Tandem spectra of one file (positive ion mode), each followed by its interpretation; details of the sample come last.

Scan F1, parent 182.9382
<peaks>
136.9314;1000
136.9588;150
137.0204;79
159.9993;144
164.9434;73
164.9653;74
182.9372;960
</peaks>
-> Reads as inorganic or metal-containing ion. Eluted at 2.5 min.

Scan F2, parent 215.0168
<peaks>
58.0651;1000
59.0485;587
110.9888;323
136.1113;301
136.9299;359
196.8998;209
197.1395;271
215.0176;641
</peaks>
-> Ion formula probably C6H8NaO7+. This ion alone may not settle the call. Much of the strong signal is not assigned to this ion. Eluted at 2.6 min.

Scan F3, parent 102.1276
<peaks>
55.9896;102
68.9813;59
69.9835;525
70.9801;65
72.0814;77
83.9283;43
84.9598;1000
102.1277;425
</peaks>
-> The ion is C6H16N+. Much of the strong signal is not assigned to this ion. Eluted at 2.6 min.

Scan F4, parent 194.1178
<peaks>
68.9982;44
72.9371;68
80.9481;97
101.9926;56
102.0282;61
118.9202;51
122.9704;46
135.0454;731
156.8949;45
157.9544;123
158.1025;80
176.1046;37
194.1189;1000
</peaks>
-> The ion is C11H16NO2+. This scan alone may not settle the call. Eluted at 2.6 min.

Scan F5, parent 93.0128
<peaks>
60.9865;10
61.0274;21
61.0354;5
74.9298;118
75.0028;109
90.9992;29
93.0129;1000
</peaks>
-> Reads as inorganic or metal-containing ion. This scan alone may not settle the call. Eluted at 2.6 min.

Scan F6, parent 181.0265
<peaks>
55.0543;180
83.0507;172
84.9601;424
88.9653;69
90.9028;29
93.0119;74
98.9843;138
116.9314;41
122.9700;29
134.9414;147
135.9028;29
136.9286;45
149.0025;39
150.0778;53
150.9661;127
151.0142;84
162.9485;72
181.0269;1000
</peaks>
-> Ion formula probably C5H10O5P+. This spectrum alone may not be enough to confirm it. Eluted at 2.7 min.

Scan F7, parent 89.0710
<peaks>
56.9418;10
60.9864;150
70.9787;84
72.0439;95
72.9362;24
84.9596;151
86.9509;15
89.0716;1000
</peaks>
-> C3H9N2O+; most likely C3H8N2O as [M+H]+. No structure assigned. Eluted at 2.7 min.

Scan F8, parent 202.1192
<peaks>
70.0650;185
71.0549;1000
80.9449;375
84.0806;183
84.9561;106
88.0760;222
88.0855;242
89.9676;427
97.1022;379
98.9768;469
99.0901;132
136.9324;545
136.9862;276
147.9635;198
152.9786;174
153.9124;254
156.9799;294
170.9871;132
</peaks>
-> The ion is C8H16N3O3+. This scan alone may not settle the call. Much of the strong signal is not assigned to this ion. Eluted at 2.7 min.

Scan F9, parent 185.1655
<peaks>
58.0654;692 (C3H8N+)
72.9355;70
73.0142;89
83.0499;56 (C5H7O+)
84.0784;97
94.0621;64
112.0765;951 (C6H10NO+ loss of C4H11N)
120.9528;112
122.9402;78
122.9677;156
123.1171;369 (C9H15+ loss of CH6N2O)
134.8923;61
138.9642;63
157.1711;89 (C9H21N2+ loss of CO)
166.8657;50
166.9578;133
168.1397;431
185.1655;1000 (C10H21N2O+ (precursor))
</peaks>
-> The ion is C10H21N2O+. This scan alone may not settle the call. Eluted at 2.7 min.

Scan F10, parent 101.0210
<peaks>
55.0173;696 (C3H3O+ loss of CH2O2)
68.9823;1000
72.9350;80
73.0280;914 (C3H5O2+ loss of CO)
101.0231;216 (C4H5O3+ (precursor))
</peaks>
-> C4H5O3+; most likely C4H4O3 as [M+H]+. No structure assigned. Eluted at 2.7 min.

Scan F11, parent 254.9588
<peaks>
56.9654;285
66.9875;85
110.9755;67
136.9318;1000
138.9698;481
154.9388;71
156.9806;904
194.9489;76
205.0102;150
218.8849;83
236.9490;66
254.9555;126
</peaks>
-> Reads as inorganic or metal-containing ion. Eluted at 2.7 min.

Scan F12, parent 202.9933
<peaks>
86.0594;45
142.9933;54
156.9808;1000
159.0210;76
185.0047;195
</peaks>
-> Reads as inorganic or metal-containing ion. This scan alone may not settle the call. Eluted at 2.7 min.

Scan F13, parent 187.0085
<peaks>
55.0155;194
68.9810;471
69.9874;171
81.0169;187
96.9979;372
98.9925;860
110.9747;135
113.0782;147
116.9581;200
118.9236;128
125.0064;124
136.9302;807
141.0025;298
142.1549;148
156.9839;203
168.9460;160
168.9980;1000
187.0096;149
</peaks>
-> Losses from the precursor: H2O to 168.9980, CH2O2 to 141.0025. Eluted at 2.8 min.

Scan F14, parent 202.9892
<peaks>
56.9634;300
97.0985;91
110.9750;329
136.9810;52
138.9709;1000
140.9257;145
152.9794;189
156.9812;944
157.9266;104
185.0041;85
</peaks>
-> Reads as inorganic or metal-containing ion. Eluted at 2.8 min.

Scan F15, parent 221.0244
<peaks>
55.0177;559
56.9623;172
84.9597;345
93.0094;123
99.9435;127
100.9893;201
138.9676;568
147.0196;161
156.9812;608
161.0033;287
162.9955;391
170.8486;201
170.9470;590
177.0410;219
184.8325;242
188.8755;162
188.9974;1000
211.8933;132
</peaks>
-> Losses from the precursor: CH4O to 188.9974, C2H4O2 to 161.0033. Eluted at 2.8 min.

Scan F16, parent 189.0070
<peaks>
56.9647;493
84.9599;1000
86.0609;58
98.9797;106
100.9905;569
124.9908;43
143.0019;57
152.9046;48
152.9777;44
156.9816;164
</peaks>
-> Likely calcium adduct ion: CaC5H9O5+. Eluted at 2.9 min.

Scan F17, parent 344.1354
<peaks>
96.0438;102 (C5H6NO+)
127.0382;166 (C6H7O3+)
143.0566;88
148.0712;95
162.0762;125 (C6H12NO4+)
165.0553;222 (C9H9O3+)
168.1015;99 (C9H14NO2+)
182.0800;538
189.9437;114
194.0807;412 (C10H12NO3+)
238.9783;91
242.1353;98
248.0746;115
262.1068;109 (C14H16NO4+ loss of CH6O4)
275.0068;93
280.1194;429 (C14H18NO5+ loss of CH2O2 + H2O)
308.1155;696
326.1239;1000 (C15H20NO7+ loss of H2O)
</peaks>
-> Likely N-Fructosyl tyrosine, O=C(O)C(Cc1ccc(O)cc1)NCC1(O)OC(CO)C(O)C1O or a close isomer (C15H21NO8, [M+H]+). Likely class: Carboxylic acids and derivatives. This scan alone may not settle the call. Eluted at 2.9 min.
Chance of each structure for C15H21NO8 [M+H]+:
- N-Fructosyl tyrosine, O=C(O)C(Cc1ccc(O)cc1)NCC1(O)OC(CO)C(O)C1O 0.24
- N-(1-deoxy-fructopyranos-1-yl)-tyrosine betaine, O=C(O)C(Cc1ccc(O)cc1)NCC1(O)OCC(O)C(O)C1O 0.14
- O=C(O)C(Cc1ccc(O)cc1)NCC(=O)C(O)C(O)C(O)CO 0.03
- none of these 0.59

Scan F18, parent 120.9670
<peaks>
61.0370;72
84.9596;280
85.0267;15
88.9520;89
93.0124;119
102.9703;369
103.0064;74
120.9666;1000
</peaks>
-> Reads as inorganic or metal-containing ion. Eluted at 2.9 min.

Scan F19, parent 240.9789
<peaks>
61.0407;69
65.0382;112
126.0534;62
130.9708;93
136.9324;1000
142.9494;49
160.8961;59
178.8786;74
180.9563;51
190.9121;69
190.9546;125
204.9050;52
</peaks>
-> Reads as inorganic or metal-containing ion. Eluted at 2.9 min.

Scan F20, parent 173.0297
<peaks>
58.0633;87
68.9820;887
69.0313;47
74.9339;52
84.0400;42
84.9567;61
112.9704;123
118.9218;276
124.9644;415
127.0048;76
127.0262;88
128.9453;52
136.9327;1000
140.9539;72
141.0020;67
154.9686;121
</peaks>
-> Reads as inorganic or metal-containing ion. Eluted at 2.9 min.

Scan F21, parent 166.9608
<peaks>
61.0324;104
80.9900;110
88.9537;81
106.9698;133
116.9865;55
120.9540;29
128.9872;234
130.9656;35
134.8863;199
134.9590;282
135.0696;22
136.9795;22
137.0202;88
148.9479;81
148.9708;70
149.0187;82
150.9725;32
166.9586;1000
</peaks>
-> Reads as inorganic or metal-containing ion. Eluted at 2.9 min.

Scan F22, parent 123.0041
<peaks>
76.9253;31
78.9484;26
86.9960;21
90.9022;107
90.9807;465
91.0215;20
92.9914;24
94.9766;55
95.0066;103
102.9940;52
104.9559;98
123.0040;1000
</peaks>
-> Reads as inorganic or metal-containing ion. Eluted at 2.9 min.

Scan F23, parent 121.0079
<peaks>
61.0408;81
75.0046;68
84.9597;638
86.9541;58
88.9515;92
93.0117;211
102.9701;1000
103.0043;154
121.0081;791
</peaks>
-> Reads as inorganic or metal-containing ion. Eluted at 3.0 min.

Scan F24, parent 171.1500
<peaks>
58.0631;54
69.0343;279 (C4H5O+)
94.0624;53
98.0599;72 (C5H8NO+ loss of C4H11N)
118.9192;40
120.9526;73
121.9523;89
122.9687;258
126.0917;1000 (C7H12NO+ loss of C2H7N)
138.9614;63
152.9785;231
</peaks>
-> Tentatively N-(3-Dimethylaminopropyl)methacrylamide, C=C(C)C(=O)NCCCN(C)C (C9H18N2O, [M+H]+). Likely class: Carboxylic acids and derivatives. Eluted at 3.0 min.
Chance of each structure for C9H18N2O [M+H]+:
- N-(3-Dimethylaminopropyl)methacrylamide, C=C(C)C(=O)NCCCN(C)C 0.52
- N-[3-(ethylamino)propyl]cyclopropanecarboxamide, CCNCCCNC(=O)C1CC1 0.03
- none of these 0.45

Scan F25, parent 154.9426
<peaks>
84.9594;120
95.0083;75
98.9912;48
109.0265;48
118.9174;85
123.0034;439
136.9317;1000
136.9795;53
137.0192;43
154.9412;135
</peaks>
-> Reads as inorganic or metal-containing ion. Eluted at 3.0 min.

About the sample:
Organism or sample type: Mus musculus
Acquired on: 6545 Q-TOF LC/MS
This injection: extract: chloroform-methanol-water (1:3:1); latitude and longitude as deposited: 40.00 N, 83.02 W; material: bronchoalveolar lavage fluid; treatment: sham; health: ARDS (acute respiratory distress syndrome)
Project: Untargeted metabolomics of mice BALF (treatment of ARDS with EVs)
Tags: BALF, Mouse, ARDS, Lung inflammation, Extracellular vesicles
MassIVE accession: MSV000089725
